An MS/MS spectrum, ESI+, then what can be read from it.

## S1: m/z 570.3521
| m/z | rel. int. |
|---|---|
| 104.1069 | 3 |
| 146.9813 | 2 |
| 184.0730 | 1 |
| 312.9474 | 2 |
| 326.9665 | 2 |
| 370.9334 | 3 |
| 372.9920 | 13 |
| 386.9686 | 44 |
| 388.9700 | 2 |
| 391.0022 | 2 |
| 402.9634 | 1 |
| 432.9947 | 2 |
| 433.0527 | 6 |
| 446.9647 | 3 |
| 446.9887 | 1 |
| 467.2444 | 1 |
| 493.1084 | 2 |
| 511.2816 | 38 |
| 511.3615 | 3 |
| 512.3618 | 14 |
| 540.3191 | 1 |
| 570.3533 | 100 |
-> Tentative composition C28H54NNaO7P+. Another ion of the same compound would help confirm this. Retention 2.0 min.

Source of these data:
Run type: pooled QC
Data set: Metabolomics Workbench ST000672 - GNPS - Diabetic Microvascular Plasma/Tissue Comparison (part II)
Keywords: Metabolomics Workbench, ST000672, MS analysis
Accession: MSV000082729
